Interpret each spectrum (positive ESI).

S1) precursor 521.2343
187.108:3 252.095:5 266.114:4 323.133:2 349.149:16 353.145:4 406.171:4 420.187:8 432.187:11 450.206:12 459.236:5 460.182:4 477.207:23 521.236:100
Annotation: C21H34N6NaO8+; most likely C21H34N6O8 as [M+Na]+. No structure assigned. Eluted at 0.5 min.
Peak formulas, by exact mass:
521.236 C21H34N6NaO8+ precursor
477.207 C19H30N6NaO7+
460.182 C19H27N5NaO7+
323.133 C12H20N4NaO5+
266.114 C12H16N3O4+
187.108 C8H15N2O3+

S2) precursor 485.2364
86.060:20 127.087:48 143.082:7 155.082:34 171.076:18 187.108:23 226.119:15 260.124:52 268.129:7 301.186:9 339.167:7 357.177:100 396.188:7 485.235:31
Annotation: C20H33N6O8+; most likely C20H32N6O8 as [M+H]+. No structure assigned. Eluted at 0.5 min.
Peak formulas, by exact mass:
485.235 C20H33N6O8+ precursor
396.188 C17H26N5O6+
357.177 C15H25N4O6+
339.167 C15H23N4O5+
268.129 C12H18N3O4+
260.124 C10H18N3O5+
226.119 C10H16N3O3+
187.108 C8H15N2O3+
171.076 C7H11N2O3+
155.082 C7H11N2O2+
143.082 C6H11N2O2+
127.087 C6H11N2O+
86.060 C4H8NO+

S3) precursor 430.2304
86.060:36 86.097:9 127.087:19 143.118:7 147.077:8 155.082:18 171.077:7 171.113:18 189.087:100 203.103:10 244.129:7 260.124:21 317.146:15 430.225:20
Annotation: C18H32N5O7+; most likely C18H31N5O7 as [M+H]+. No structure assigned. Eluted at 0.5 min.
Peak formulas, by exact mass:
430.225 C18H32N5O7+ precursor
317.146 C12H21N4O6+
260.124 C10H18N3O5+
244.129 C10H18N3O4+
203.103 C8H15N2O4+
189.087 C7H13N2O4+
171.113 C8H15N2O2+
171.077 C7H11N2O3+
155.082 C7H11N2O2+
147.077 C5H11N2O3+
143.118 C7H15N2O+
127.087 C6H11N2O+
86.097 C5H12N+
86.060 C4H8NO+

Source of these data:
Organism or sample type: Pseudomonas sp. 1606 and Bacillus
Acquired on: Q Exactive
Preparation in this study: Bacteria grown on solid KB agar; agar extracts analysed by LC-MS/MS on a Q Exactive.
This injection: time: 24 h
Dataset: Pseud Bac interaction
Tags: Bacterial interactions
